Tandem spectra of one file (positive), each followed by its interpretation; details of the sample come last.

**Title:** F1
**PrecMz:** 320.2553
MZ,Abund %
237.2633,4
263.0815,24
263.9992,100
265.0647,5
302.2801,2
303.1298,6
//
Best ion formula, uncertain: C20H34NO2+. This scan alone may not settle the call. Observed at 794 s.

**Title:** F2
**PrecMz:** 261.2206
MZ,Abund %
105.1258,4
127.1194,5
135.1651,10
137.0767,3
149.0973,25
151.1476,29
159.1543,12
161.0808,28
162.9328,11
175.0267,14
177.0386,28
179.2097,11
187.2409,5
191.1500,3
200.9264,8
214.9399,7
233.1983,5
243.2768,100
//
Composition C18H29O+; not identified further. This scan alone may not settle the call. Much of the strong signal is not assigned to this ion. Observed at 825 s.

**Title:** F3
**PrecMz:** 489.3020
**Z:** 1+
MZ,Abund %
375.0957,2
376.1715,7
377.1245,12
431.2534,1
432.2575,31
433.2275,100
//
Best ion formula, uncertain: C29H44O4P+. The selected precursor is its M+2 isotope peak. Observed at 861 s.

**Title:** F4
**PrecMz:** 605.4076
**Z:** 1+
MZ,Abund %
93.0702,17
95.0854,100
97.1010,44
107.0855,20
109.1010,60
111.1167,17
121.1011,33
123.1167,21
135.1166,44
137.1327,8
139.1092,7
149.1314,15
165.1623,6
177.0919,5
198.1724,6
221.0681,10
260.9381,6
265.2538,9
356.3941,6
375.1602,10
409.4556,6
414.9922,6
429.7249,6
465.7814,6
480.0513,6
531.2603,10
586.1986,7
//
Fragments with one fitting formula: 137.1327 C10H17+, 135.1166 C10H15+, 123.1167 C9H15+, 121.1011 C9H13+, 111.1167 C8H15+, 109.1010 C8H13+, 107.0855 C8H11+, 97.1010 C7H13+, 95.0854 C7H11+, 93.0702 C7H9+. Observed at 861 s.

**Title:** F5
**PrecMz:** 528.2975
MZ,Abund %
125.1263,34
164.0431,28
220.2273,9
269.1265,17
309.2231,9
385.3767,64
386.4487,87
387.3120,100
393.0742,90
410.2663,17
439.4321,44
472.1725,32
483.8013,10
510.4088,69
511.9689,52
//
Best ion formula, uncertain: C27H45NO7P+. The selected precursor is its M+2 isotope peak. Observed at 873 s.

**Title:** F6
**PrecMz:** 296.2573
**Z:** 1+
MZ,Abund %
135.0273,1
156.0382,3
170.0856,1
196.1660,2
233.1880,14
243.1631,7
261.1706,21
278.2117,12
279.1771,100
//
Composition C18H34NO2+; not identified further. This scan alone may not settle the call. Much of the strong signal is not assigned to this ion. Observed at 835 s.

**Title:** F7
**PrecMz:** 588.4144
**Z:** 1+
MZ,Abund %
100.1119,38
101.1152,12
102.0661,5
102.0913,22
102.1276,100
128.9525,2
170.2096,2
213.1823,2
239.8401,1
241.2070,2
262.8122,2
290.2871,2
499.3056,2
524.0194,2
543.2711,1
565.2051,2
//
Fragments with one fitting formula: 102.1276 C6H16N+, 102.0913 C5H12NO+, 100.1119 C6H14N+. Tentative formulas, best first: C37H54N3O3+ 0.13. Observed at 814 s.

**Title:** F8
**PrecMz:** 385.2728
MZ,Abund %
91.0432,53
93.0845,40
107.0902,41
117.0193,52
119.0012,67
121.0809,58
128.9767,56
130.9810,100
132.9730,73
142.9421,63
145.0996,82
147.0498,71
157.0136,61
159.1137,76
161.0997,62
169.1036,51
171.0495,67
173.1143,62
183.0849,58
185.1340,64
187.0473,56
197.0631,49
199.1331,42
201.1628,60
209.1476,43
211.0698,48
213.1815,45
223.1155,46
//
Best ion formula, uncertain: C25H37O3+. Much of the strong signal is not assigned to this ion. Observed at 892 s.

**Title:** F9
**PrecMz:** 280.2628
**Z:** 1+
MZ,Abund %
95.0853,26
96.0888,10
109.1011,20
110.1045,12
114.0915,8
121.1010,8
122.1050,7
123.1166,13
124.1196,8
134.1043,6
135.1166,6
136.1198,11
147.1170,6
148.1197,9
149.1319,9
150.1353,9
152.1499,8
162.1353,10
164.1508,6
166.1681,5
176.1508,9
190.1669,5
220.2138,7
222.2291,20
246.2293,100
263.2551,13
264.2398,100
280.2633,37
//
Composition C18H34NO+; not identified further. This scan alone may not settle the call. Much of the strong signal is not assigned to this ion. Observed at 791 s.

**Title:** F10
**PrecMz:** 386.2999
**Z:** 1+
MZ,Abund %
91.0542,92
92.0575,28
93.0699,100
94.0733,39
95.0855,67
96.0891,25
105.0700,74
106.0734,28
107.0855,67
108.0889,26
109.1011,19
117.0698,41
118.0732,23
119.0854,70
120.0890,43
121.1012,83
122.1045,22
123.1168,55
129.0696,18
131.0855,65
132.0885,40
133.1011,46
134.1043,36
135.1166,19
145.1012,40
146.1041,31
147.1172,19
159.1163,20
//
Fragments with one fitting formula: 159.1163 C12H15+, 147.1172 C11H15+, 145.1012 C11H13+, 135.1166 C10H15+, 133.1011 C10H13+, 131.0855 C10H11+, 129.0696 C10H9+, 123.1168 C9H15+, 121.1012 C9H13+, 119.0854 C9H11+, 117.0698 C9H9+, 109.1011 C8H13+, 107.0855 C8H11+, 105.0700 C8H9+, 95.0855 C7H11+, 93.0699 C7H9+, 91.0542 C7H7+. Possible markers: 91.0542 (benzyl or tropylium). Tentative formulas, best first: C20H40N3O4+ 0.40. Observed at 877 s.

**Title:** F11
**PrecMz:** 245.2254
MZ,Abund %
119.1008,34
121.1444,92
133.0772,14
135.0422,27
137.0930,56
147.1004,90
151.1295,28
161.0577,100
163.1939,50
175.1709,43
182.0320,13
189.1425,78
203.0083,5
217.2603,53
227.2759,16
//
Composition C18H29+; not identified further. This scan alone may not settle the call. Much of the strong signal is not assigned to this ion. Observed at 822 s.

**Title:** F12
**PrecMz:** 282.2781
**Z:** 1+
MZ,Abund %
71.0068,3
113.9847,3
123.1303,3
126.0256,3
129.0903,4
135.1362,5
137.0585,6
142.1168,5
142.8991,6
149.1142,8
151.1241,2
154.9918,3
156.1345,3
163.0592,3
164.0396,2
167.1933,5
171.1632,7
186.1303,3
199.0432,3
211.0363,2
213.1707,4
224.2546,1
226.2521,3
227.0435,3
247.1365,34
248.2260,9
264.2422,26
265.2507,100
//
Best ion formula, uncertain: C18H36NO+. Observed at 864 s.

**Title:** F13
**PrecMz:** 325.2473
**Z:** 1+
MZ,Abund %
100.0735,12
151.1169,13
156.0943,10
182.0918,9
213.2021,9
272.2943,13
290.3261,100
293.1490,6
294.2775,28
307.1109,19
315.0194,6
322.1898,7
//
Best ion formula, uncertain: C18H33N2O3+. This scan alone may not settle the call. Much of the strong signal is not assigned to this ion. Observed at 843 s.

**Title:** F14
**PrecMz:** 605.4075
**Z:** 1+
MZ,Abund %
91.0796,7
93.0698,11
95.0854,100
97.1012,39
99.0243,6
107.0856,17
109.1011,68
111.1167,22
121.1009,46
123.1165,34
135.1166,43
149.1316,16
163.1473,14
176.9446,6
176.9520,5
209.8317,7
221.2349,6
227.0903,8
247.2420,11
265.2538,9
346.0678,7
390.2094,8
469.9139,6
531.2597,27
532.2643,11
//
Fragments with one fitting formula: 163.1473 C12H19+, 149.1316 C11H17+, 135.1166 C10H15+, 123.1165 C9H15+, 121.1009 C9H13+, 111.1167 C8H15+, 109.1011 C8H13+, 107.0856 C8H11+, 97.1012 C7H13+, 95.0854 C7H11+, 93.0698 C7H9+. Tentative formulas, best first: C41H53N2O2+ 0.09. Observed at 801 s.

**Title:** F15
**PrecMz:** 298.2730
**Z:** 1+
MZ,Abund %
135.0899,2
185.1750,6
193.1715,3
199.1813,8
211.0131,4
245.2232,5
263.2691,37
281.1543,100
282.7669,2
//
Composition C18H36NO2+; not identified further. Much of the strong signal is not assigned to this ion. Observed at 859 s.

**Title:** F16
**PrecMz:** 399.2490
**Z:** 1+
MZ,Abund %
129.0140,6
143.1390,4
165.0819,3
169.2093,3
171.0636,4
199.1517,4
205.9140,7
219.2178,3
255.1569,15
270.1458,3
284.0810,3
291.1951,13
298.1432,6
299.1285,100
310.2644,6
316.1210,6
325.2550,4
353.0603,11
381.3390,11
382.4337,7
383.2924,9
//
Best ion formula, uncertain: C18H40O7P+. This scan alone may not settle the call. Observed at 816 s.

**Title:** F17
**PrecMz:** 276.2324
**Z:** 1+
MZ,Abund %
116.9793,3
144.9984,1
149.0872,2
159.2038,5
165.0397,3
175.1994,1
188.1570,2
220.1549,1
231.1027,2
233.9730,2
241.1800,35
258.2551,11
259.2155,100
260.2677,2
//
Composition C18H30NO+; not identified further. This scan alone may not settle the call. Much of the strong signal is not assigned to this ion. Observed at 869 s.

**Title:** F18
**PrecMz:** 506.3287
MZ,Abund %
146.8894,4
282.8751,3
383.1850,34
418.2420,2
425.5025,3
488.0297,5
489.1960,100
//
Best ion formula, uncertain: C29H47NO4P+. The selected precursor is its M+2 isotope peak. Observed at 852 s.

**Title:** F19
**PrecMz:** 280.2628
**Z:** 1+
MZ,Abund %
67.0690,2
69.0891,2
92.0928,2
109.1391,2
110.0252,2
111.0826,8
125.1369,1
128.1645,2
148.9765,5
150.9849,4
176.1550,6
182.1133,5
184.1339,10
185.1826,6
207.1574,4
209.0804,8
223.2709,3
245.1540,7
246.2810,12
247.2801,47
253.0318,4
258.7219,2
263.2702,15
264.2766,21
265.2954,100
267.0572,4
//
Composition C18H34NO+; not identified further. This scan alone may not settle the call. Much of the strong signal is not assigned to this ion. Observed at 792 s.

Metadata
Organism or sample type: Mus musculus
MS platform: LTQ Orbitrap Velos
Preparation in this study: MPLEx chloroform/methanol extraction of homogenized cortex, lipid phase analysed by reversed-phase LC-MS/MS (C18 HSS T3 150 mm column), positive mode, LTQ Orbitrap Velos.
This injection: extract: MPLEx chloroform/methanol, lipid phase; material: brain cortex; method: LC-MS/MS lipidomics, positive mode, C18 150 mm; strain: C57BL/6J; time: 4 days; treatment: wild-type West Nile virus
Study: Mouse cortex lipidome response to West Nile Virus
